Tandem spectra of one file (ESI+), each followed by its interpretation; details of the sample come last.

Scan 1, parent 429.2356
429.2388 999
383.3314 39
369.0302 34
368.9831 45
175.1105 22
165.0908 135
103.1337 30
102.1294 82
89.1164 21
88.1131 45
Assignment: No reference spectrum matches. No formula scored well. Fragments with one fitting formula: 88.1131 C5H14N+. Retention 700 s.

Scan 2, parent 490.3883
490.3877 999 C30H52NO4+ (precursor)
455.3332 37
430.1365 25
391.2780 41
370.3581 146 C27H46+•
369.3524 56 C27H45+
149.0209 43
100.1133 528 C6H14N+
88.1143 95
83.0890 60
Assignment: Likely formula C30H51NO4 ([M+H]+, ion C30H52NO4+). A better scan would help confirm this. Retention 661 s.

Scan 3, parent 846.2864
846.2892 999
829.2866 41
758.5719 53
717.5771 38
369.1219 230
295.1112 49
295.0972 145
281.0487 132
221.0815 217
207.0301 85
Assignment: Likely siloxane background ion. A better scan would help confirm this. Retention 565 s.

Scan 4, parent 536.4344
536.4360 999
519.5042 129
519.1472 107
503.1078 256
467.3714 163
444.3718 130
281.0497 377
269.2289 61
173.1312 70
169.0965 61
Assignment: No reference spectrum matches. No formula scored well. Retention 569 s.

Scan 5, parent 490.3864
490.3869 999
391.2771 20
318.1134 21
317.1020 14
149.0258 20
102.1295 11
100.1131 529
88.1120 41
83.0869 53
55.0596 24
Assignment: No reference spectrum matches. Ranked ion formulas (unconfirmed): C30H52NO4+ (score 0.36, explains 48%). Fragments with one fitting formula: 100.1131 C6H14N+, 88.1120 C5H14N+. Retention 700 s.

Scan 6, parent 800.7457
783.6617 44
782.7368 999 C52H96NO3+ (loss of H2O)
718.6041 195
599.5019 70
543.4468 41
502.4973 196 C34H64NO+
481.4233 59
479.4080 52 C30H55O4+
264.2681 209 C18H34N+
184.0723 56
Assignment: Likely formula C52H97NO4 ([M+H]+, ion C52H98NO4+). Retention 565 s.
Chance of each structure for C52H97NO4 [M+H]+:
  CCCCCC=CCC=CCCCCCCCC(=O)OCC(NC(=O)CCCCCCCCCCCCCCC)C(O)C=CCCCCCCCCCCCCC (in silico) (0.18)
  other (0.82)

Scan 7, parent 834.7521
817.6890 281
603.5331 392 C39H71O4+
577.5184 493 C37H69O4+
575.5036 623 C37H67O4+
549.4851 317
547.4710 136 C35H63O4+
523.4720 999 C33H63O4+
521.4547 97 C33H61O4+
184.0746 107 C9H12O4+•
88.1134 480
Assignment: Ion formula probably C52H100NO6+. Retention 575 s.

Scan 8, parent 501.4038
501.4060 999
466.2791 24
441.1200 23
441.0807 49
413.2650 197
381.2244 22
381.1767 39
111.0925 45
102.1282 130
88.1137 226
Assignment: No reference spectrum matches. No formula scored well. Fragments with one fitting formula: 111.0925 C6H11N2+, 102.1282 C6H16N+. Retention 930 s.

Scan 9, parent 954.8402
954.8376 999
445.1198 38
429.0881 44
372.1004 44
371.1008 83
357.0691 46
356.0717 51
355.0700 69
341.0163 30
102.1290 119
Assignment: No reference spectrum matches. No formula scored well. Fragments with one fitting formula: 102.1290 C6H16N+. Retention 604 s.

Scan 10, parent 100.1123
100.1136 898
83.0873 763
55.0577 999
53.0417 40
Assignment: Composition C6H14N+; not identified further. Retention 1072 s.

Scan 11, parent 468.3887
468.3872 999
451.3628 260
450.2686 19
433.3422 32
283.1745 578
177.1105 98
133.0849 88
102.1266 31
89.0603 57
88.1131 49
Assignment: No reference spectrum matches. No formula scored well. Precursor loses NH3 to 451.3628. Fragments with one fitting formula: 89.0603 C4H9O2+, 88.1131 C5H14N+. Retention 682 s.

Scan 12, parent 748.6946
748.6943 999 C51H90NO2+ (precursor)
731.4760 32
380.2162 42
379.2157 43
370.3523 69
369.3535 93 C27H45+
320.2003 53
319.1938 112
100.1127 403
83.0875 15
Assignment: Ion formula probably C51H90NO2+. Retention 641 s.

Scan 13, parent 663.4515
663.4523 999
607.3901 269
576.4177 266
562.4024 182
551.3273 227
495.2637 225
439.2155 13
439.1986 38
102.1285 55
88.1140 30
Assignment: Ion formula probably C42H64O4P+. This spectrum alone may not be enough to confirm it. Retention 817 s.

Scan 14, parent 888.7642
888.7597 418 C55H102NO7+ (precursor)
853.7255 999 C55H97O6+ (loss of H2O + NH3)
835.7121 46
599.5015 62 C39H67O4+
597.4852 119
575.4998 109
573.4886 63 C37H65O4+
571.4703 55 C37H63O4+
261.2214 31
Assignment: Likely formula C55H98O7 ([M+NH4]+, ion C55H102NO7+). Likely class: Glycerolipids. Retention 538 s.

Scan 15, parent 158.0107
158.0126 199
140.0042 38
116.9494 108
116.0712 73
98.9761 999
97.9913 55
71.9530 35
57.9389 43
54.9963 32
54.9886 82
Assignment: Likely inorganic or metal-containing ion. Retention 1084 s.

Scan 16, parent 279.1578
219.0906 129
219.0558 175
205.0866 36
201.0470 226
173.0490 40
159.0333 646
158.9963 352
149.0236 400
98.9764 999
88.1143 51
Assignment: Reads as calcium adduct ion (CaC10H27N2O4+). Retention 663 s.

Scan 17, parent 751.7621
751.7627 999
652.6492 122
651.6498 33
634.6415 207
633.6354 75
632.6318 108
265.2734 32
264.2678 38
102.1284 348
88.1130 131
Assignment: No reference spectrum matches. Ranked ion formulas (unconfirmed): C48H99N2O3+ (score 0.20, explains 60%). Fragments with one fitting formula: 102.1284 C6H16N+, 88.1130 C5H14N+. Retention 535 s.

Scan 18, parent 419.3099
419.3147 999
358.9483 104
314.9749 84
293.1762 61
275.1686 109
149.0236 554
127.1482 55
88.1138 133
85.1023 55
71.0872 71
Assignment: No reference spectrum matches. No formula scored well. Fragments with one fitting formula: 127.1482 C9H19+, 85.1023 C6H13+. Retention 852 s.

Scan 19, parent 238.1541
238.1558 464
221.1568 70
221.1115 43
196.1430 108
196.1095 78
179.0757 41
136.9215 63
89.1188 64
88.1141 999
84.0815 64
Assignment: Ion formula probably C12H20N3O2+. Another ion of the same compound would help confirm this. Much of the strong signal is not assigned to this ion. Retention 1074 s.

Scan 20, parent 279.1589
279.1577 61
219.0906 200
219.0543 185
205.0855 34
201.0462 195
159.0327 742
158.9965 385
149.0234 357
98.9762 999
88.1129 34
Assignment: Reads as calcium adduct ion (CaC10H27N2O4+). Retention 699 s.

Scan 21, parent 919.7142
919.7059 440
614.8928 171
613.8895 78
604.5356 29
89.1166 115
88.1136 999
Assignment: Composition C57H100KO6+; not identified further. Another ion of the same compound would help confirm this. Retention 619 s.

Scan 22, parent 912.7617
912.7697 999 C57H102NO7+ (precursor)
895.7365 174 C57H99O7+ (loss of NH3)
625.5180 36 C41H69O4+
613.4813 27 C39H65O5+
603.5336 319 C39H71O4+
601.5175 552 C39H69O4+
599.5024 25 C39H67O4+
577.5171 26 C37H69O4+
575.4996 25
88.1136 40
Assignment: Ion formula probably C57H102NO7+. Retention 589 s.

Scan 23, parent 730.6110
730.6118 212 C49H80NO3+ (precursor)
695.5724 192
369.3513 999 C27H45+
367.3382 26
327.2307 47
161.1322 36
147.1160 28
Assignment: Likely the lipid CE 22:6;O (C49H76O3, [M+NH4]+). Retention 549 s.

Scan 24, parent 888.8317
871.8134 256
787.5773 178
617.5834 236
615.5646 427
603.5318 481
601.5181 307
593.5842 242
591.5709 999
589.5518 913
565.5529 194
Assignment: Ion formula probably C57H110NO5+. Another ion of the same compound would help confirm this. Retention 662 s.

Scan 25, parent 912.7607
895.7358 999 C57H99O7+ (loss of NH3)
877.7251 418 C57H97O6+ (loss of H2O + NH3)
621.4837 91
615.4974 449 C39H67O5+
613.4791 477
603.5320 101
601.5203 280 C39H69O4+
599.5022 163 C39H67O4+
575.5005 170
551.5062 132 C35H67O4+
Assignment: Ion formula probably C57H102NO7+. Retention 556 s.

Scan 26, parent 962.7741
962.7599 999
927.7390 292
647.5046 31 C41H68NaO4+
625.5184 93
623.5003 24 C39H68NaO4+
601.5175 268
599.5083 28 C39H67O4+
339.2936 13
309.2195 21 C20H30NaO+
267.2064 10
Assignment: Ion formula probably C59H105NNaO7+. Another ion of the same compound would help confirm this. Retention 546 s.

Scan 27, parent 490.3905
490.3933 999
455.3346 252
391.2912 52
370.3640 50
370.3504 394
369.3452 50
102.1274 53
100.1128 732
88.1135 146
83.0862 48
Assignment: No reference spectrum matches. No formula scored well. Fragments with one fitting formula: 102.1274 C6H16N+, 100.1128 C6H14N+, 83.0862 C6H11+. Retention 630 s.

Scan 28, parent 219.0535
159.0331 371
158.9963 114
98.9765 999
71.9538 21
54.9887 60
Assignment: Likely metal adduct ion. Retention 1081 s.

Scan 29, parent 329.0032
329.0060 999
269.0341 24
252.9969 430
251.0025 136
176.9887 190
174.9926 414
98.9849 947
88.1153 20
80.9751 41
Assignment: Ion formula probably C9H19Cl3O4P+. What was isolated is the M+2 isotope of that ion. Retention 1083 s.

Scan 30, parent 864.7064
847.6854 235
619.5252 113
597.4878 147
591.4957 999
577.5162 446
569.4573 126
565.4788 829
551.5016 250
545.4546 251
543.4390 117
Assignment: Composition C55H94NO6+; not identified further. A better scan would help confirm this. Retention 568 s.

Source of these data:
Source: Rattus norvegicus
Sample: material: plasma; method: RP LC-QTOF
Data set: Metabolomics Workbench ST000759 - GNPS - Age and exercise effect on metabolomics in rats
